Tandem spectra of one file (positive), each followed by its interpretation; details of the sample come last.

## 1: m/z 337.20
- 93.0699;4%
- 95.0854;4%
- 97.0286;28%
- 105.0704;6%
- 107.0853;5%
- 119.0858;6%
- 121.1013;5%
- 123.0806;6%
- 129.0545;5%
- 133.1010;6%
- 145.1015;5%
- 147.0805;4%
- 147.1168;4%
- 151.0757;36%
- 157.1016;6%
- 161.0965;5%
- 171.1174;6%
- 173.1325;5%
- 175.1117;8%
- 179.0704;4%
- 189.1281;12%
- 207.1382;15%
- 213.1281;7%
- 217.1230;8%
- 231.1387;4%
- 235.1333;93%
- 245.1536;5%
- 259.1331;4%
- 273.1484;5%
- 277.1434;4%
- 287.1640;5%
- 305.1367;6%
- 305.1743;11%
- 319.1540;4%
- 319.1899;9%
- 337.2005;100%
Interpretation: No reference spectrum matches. No formula scored well. By mass alone: 173.1325 C13H17+, 171.1174 C13H15+, 157.1016 C12H13+, 151.0757 C9H11O2+, 145.1015 C11H13+, 133.1010 C10H13+, 129.0545 C6H9O3+, 123.0806 C8H11O+, 121.1013 C9H13+, 119.0858 C9H11+, 107.0853 C8H11+, 105.0704 C8H9+, 97.0286 C5H5O2+. Retention 471 s.

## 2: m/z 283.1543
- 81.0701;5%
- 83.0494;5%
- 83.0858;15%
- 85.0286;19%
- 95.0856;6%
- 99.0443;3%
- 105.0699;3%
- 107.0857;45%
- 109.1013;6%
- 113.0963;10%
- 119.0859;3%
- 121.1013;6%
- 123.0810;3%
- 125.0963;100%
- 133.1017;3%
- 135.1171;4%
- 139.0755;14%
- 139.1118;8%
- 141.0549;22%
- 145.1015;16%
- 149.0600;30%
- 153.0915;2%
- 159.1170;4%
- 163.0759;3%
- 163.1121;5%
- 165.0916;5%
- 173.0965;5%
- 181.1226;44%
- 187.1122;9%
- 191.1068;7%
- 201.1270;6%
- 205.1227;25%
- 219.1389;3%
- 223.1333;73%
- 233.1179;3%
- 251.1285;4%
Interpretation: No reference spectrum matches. No formula scored well. By mass alone: 165.0916 C10H13O2+, 145.1015 C11H13+, 141.0549 C7H9O3+, 139.1118 C9H15O+, 125.0963 C8H13O+, 121.1013 C9H13+, 113.0963 C7H13O+, 109.1013 C8H13+, 107.0857 C8H11+, 95.0856 C7H11+, 85.0286 C4H5O2+, 83.0858 C6H11+. Retention 476 s.

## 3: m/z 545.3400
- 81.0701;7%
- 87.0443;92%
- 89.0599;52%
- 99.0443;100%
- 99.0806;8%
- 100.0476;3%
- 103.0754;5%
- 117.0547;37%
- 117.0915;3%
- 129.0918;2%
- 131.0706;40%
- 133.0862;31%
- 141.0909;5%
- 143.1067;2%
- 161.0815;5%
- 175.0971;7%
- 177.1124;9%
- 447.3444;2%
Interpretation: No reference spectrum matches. No formula scored well. By mass alone: 141.0909 C8H13O2+, 133.0862 C6H13O3+, 131.0706 C6H11O3+, 117.0547 C5H9O3+, 103.0754 C5H11O2+, 99.0806 C6H11O+, 99.0443 C5H7O2+, 89.0599 C4H9O2+, 87.0443 C4H7O2+, 81.0701 C6H9+. Often a marker: 133.0862 (polyethylene glycol unit), 89.0599 (polyethylene glycol unit); isomers are possible. Retention 473 s.

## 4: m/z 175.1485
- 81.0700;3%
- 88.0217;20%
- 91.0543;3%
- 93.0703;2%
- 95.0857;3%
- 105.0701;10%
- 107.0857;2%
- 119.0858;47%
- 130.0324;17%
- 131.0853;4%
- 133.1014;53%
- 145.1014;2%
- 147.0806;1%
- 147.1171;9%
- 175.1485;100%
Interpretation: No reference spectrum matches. No formula scored well. By mass alone: 147.1171 C11H15+, 133.1014 C10H13+, 131.0853 C10H11+, 119.0858 C9H11+, 105.0701 C8H9+, 91.0543 C7H7+, 81.0700 C6H9+. Retention 460 s.

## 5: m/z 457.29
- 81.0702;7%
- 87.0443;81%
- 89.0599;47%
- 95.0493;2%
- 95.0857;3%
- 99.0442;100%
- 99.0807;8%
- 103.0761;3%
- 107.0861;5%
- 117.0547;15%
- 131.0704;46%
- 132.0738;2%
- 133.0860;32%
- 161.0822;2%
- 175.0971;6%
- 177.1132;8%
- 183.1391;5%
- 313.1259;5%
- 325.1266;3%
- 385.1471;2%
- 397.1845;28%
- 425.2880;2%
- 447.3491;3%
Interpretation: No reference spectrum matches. No formula scored well. By mass alone: 133.0860 C6H13O3+, 131.0704 C6H11O3+, 117.0547 C5H9O3+, 99.0807 C6H11O+, 99.0442 C5H7O2+, 89.0599 C4H9O2+, 87.0443 C4H7O2+, 81.0702 C6H9+. Often a marker: 133.0860 (polyethylene glycol unit), 89.0599 (polyethylene glycol unit); isomers are possible. Retention 472 s.

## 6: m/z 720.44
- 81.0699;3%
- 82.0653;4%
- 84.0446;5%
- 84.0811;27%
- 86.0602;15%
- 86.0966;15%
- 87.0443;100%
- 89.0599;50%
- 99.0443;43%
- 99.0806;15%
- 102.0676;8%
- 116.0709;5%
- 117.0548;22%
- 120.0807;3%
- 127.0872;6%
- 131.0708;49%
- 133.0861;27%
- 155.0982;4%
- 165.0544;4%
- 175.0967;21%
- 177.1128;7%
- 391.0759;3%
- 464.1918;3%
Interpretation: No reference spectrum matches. No formula scored well. By mass alone: 133.0861 C6H13O3+, 131.0708 C6H11O3+, 127.0872 C6H11N2O+, 117.0548 C5H9O3+, 99.0806 C6H11O+, 99.0443 C5H7O2+, 89.0599 C4H9O2+, 87.0443 C4H7O2+, 86.0966 C5H12N+, 86.0602 C4H8NO+, 84.0811 C5H10N+, 84.0446 C4H6NO+. Often a marker: 133.0861 (polyethylene glycol unit), 89.0599 (polyethylene glycol unit), 84.0811 (lysine or pipecolate immonium); isomers are possible. Retention 459 s.

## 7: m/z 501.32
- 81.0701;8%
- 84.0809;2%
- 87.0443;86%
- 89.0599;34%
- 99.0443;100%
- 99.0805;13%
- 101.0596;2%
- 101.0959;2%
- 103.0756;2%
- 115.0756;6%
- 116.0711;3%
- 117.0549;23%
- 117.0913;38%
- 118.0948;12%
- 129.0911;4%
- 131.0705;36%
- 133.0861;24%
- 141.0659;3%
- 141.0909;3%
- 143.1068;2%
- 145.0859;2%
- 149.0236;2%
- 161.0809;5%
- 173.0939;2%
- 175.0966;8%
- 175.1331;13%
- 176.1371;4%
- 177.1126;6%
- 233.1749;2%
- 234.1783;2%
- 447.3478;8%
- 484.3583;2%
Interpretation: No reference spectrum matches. No formula scored well. By mass alone: 133.0861 C6H13O3+, 131.0705 C6H11O3+, 117.0913 C6H13O2+, 117.0549 C5H9O3+, 115.0756 C6H11O2+, 99.0805 C6H11O+, 99.0443 C5H7O2+, 89.0599 C4H9O2+, 87.0443 C4H7O2+, 81.0701 C6H9+. Often a marker: 133.0861 (polyethylene glycol unit), 89.0599 (polyethylene glycol unit); isomers are possible. Retention 470 s.

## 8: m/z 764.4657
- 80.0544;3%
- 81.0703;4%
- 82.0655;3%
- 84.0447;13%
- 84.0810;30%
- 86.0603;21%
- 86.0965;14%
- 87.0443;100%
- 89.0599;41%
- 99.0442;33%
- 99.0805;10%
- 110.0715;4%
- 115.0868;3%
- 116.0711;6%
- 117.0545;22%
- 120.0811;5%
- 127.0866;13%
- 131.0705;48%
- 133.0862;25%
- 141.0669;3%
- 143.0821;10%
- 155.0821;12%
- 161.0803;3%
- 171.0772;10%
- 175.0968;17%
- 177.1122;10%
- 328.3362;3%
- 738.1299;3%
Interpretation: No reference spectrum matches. No formula scored well. By mass alone: 171.0772 C7H11N2O3+, 155.0821 C7H11N2O2+, 143.0821 C6H11N2O2+, 133.0862 C6H13O3+, 131.0705 C6H11O3+, 127.0866 C6H11N2O+, 117.0545 C5H9O3+, 116.0711 C5H10NO2+, 99.0805 C6H11O+, 99.0442 C5H7O2+, 89.0599 C4H9O2+, 87.0443 C4H7O2+, 86.0965 C5H12N+, 86.0603 C4H8NO+, 84.0810 C5H10N+, 84.0447 C4H6NO+. Often a marker: 133.0862 (polyethylene glycol unit), 89.0599 (polyethylene glycol unit), 84.0810 (lysine or pipecolate immonium); isomers are possible. Retention 461 s.

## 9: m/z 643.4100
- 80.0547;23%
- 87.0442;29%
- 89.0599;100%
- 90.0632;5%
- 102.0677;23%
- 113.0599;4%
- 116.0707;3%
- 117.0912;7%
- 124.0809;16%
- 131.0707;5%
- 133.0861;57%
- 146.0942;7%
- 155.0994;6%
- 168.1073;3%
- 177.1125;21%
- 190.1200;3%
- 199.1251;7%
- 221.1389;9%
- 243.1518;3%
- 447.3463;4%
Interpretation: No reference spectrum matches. No formula scored well. By mass alone: 133.0861 C6H13O3+, 117.0912 C6H13O2+, 89.0599 C4H9O2+, 87.0442 C4H7O2+. Often a marker: 133.0861 (polyethylene glycol unit), 89.0599 (polyethylene glycol unit); isomers are possible. Retention 460 s.

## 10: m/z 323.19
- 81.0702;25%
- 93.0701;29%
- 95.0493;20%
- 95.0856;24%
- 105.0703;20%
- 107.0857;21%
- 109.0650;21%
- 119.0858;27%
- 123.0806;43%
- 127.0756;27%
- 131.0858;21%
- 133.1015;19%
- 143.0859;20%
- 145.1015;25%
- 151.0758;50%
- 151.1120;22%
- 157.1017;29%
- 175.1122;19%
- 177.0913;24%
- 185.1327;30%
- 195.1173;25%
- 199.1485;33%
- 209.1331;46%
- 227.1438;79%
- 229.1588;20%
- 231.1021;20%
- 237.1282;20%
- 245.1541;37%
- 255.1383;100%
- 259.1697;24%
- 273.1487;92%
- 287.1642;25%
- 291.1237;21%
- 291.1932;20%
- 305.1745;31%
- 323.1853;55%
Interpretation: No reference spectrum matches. No formula scored well. By mass alone: 157.1017 C12H13+, 151.1120 C10H15O+, 145.1015 C11H13+, 143.0859 C11H11+, 133.1015 C10H13+, 131.0858 C10H11+, 123.0806 C8H11O+, 119.0858 C9H11+, 109.0650 C7H9O+, 107.0857 C8H11+, 105.0703 C8H9+, 95.0856 C7H11+, 95.0493 C6H7O+, 93.0701 C7H9+, 81.0702 C6H9+. Retention 454 s.

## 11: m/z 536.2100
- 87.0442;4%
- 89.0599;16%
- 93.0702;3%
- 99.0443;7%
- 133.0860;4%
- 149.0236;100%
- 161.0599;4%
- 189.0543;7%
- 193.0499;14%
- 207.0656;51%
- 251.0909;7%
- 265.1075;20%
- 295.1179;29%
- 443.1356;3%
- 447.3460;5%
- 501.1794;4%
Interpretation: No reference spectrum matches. No formula scored well. By mass alone: 99.0443 C5H7O2+, 89.0599 C4H9O2+. Often a marker: 89.0599 (polyethylene glycol unit); isomers are possible. Retention 474 s.

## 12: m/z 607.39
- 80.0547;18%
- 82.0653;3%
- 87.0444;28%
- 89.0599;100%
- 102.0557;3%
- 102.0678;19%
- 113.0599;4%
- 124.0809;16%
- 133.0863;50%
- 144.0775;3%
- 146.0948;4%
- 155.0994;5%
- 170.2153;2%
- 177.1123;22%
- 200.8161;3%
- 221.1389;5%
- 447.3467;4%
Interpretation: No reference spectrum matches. No formula scored well. By mass alone: 133.0863 C6H13O3+, 89.0599 C4H9O2+, 87.0444 C4H7O2+. Often a marker: 133.0863 (polyethylene glycol unit), 89.0599 (polyethylene glycol unit); isomers are possible. Retention 465 s.

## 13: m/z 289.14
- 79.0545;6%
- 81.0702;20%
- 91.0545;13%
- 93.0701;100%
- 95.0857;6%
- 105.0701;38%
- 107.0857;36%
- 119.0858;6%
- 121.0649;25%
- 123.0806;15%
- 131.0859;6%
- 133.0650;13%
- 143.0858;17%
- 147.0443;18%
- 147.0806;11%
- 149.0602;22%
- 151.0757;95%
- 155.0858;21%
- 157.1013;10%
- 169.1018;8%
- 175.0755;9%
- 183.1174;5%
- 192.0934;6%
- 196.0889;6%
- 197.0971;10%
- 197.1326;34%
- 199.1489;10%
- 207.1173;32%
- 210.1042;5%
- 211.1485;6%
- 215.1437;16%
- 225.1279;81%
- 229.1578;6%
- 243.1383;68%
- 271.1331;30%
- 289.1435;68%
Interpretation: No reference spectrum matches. No formula scored well. By mass alone: 151.0757 C9H11O2+, 131.0859 C10H11+, 123.0806 C8H11O+, 121.0649 C8H9O+, 119.0858 C9H11+, 107.0857 C8H11+, 105.0701 C8H9+, 95.0857 C7H11+, 93.0701 C7H9+, 91.0545 C7H7+, 81.0702 C6H9+, 79.0545 C6H7+. Retention 467 s.

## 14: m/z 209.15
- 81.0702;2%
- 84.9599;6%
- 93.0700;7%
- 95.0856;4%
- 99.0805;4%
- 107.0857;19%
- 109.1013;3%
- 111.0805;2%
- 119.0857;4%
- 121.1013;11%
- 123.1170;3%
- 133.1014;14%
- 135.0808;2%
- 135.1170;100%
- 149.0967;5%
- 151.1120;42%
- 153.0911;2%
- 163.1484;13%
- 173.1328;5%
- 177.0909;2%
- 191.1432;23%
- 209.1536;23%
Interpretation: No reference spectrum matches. No formula scored well. Retention 467 s.

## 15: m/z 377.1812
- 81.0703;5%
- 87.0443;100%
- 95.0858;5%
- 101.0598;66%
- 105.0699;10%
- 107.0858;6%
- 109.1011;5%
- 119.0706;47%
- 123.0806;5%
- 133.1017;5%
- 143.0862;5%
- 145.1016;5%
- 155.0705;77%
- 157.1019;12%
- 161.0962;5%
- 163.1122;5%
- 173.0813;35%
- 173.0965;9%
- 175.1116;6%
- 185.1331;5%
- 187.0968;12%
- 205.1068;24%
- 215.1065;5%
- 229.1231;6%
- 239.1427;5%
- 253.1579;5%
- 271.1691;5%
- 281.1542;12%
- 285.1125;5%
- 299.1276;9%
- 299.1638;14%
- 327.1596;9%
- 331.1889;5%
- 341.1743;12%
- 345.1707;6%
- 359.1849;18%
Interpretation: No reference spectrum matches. No formula scored well. By mass alone: 173.0813 C8H13O4+, 163.1122 C11H15O+, 157.1019 C12H13+, 155.0705 C8H11O3+, 145.1016 C11H13+, 133.1017 C10H13+, 123.0806 C8H11O+, 119.0706 C5H11O3+, 107.0858 C8H11+, 105.0699 C8H9+, 101.0598 C5H9O2+, 87.0443 C4H7O2+, 81.0703 C6H9+. Retention 451 s.

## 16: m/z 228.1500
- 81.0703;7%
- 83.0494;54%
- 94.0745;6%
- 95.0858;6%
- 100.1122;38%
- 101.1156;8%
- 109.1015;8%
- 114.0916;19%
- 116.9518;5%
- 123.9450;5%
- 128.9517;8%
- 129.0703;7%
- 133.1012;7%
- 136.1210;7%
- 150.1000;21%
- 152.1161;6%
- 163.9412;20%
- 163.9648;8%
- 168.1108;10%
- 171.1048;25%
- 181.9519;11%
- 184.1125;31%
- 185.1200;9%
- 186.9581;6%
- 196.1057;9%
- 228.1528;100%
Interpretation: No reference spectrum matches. No formula scored well. By mass alone: 133.1012 C10H13+, 129.0703 C10H9+, 109.1015 C8H13+, 100.1122 C6H14N+, 95.0858 C7H11+, 81.0703 C6H9+. Retention 471 s.

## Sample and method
Source given for the study: environmental samples
MS platform: Q Exactive
Preparation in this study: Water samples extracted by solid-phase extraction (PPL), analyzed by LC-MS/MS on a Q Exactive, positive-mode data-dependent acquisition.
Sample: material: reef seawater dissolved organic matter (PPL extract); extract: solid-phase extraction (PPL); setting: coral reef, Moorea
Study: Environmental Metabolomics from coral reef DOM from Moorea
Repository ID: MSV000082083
